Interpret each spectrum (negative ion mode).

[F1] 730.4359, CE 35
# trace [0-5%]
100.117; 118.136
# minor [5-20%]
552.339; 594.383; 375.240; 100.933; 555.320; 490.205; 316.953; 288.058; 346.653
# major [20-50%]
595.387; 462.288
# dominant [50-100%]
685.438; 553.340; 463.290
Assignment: Candidate ion formulas, none certain: C37H64NO13- 0.47. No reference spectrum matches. RT = 458 s

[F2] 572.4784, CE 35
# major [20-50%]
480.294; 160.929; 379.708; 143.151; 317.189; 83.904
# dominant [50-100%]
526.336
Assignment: Composition C34H67ClNO3-; not identified further. This ion alone may not settle the call. Much of the strong signal is not assigned to this ion. The spectrum may be mixed. RT = 459 s

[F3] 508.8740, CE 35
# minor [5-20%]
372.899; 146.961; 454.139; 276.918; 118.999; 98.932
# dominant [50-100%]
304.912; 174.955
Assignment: Reads as inorganic or metal-containing ion. The spectrum may be mixed. RT = 459 s

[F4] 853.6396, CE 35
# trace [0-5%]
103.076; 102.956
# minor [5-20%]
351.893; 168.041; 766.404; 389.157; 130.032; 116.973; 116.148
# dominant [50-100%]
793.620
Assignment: A weak lead: PE-Cer 44:4;O2, C46H87N2O6P, [M+CH3COO]-. A better scan would help confirm this. RT = 460 s.
Annotated peaks: m/z 793.620 C46H86N2O6P- (loss of C2H4O2); m/z 168.041 C4H11NO4P-; m/z 103.076 C5H11O2-

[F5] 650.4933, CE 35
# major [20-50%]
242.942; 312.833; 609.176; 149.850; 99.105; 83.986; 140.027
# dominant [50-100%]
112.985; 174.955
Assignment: Composition C36H69NNaO7-; not identified further. This ion alone may not settle the call. Much of the strong signal is not assigned to this ion. The spectrum may be mixed. RT = 460 s

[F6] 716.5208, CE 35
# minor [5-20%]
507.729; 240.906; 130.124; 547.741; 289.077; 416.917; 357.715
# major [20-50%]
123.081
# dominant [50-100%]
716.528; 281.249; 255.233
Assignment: Likely the lipid PE 34:1 (C39H76NO8P, [M-H]-). The spectrum may be mixed. RT = 460 s.
Annotated peaks: m/z 716.528 precursor; m/z 281.249 C18H33O2-; m/z 255.233 C16H31O2-; m/z 130.124 C7H16NO-; m/z 123.081 C8H11O-

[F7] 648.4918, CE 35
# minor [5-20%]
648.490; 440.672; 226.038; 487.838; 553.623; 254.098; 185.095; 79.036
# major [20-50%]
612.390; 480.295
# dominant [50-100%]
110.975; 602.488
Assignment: Best ion formula, uncertain: C36H71ClNO6-. This ion alone may not settle the call. Much of the strong signal is not assigned to this ion. The spectrum may be mixed. RT = 461 s

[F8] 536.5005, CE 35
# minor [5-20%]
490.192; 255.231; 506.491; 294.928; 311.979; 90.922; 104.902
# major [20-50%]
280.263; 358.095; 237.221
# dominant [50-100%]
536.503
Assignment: Likely formula C34H67NO3 ([M-H]-, ion C34H66NO3-). RT = 462 s.
Annotated peaks: m/z 536.503 precursor; m/z 506.491 C33H64NO2- (loss of CH2O); m/z 280.263 C18H34NO-; m/z 255.231 C16H31O2-; m/z 237.221 C16H29O-

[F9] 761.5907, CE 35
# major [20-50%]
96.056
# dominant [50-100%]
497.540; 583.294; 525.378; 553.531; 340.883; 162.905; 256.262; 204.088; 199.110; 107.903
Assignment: Composition C46H81O8-; not identified further. A better scan would help confirm this. Much of the strong signal is not assigned to this ion. RT = 463 s

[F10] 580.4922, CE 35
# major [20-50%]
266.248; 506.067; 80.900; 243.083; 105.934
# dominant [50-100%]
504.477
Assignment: Best ion formula, uncertain: C35H66NO5-. RT = 463 s.
Annotated peaks: m/z 504.477 C33H62NO2- (loss of C2H4O3); m/z 266.248 C17H32NO-

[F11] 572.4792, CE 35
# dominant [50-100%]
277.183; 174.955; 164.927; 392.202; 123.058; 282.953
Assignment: Composition C34H67ClNO3-; not identified further. This ion alone may not settle the call. Much of the strong signal is not assigned to this ion. RT = 466 s

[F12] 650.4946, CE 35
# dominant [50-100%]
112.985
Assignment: A weak lead: Cer 34:1;O2, C34H67NO3, [M+CF3COO]-. This ion alone may not settle the call. RT = 466 s.
Annotated peaks: m/z 112.985 C2F3O2-

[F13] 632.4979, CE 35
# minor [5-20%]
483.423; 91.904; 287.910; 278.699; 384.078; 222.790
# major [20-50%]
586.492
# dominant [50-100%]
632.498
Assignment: Mass differences fit CH2O2 to 586.492. Candidate ion formulas, none certain: C35H71NO6P- 0.17; C37H66N3O5- 0.08. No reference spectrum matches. RT = 466 s

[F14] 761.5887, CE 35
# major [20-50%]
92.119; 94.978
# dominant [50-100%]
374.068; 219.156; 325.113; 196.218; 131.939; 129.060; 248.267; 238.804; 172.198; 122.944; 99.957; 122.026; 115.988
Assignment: Composition C46H81O8-; not identified further. A better scan would help confirm this. Much of the strong signal is not assigned to this ion. RT = 467 s

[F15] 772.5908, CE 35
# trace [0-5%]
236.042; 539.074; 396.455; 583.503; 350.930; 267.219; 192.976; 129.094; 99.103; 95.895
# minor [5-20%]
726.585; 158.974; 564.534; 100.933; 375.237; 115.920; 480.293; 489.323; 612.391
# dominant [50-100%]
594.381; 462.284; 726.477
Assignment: Composition C43H82NO10-; not identified further. Much of the strong signal is not assigned to this ion. The spectrum may be mixed. RT = 467 s

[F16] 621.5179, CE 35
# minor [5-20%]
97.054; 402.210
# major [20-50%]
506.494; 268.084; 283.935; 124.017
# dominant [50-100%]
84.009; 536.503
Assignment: Candidate ion formulas, none certain: C37H69N2O5- 0.19. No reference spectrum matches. RT = 468 s

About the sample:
Sample origin: Homo sapiens
MS platform: Obitrap ID-X Tribrid
Method: HILIC, negative ESI, metabolomics
Time: 834 days post-mortem
Clinical group: deceased body donor
Decomposition stage: Skeletonised
Material: tibial bone
Study: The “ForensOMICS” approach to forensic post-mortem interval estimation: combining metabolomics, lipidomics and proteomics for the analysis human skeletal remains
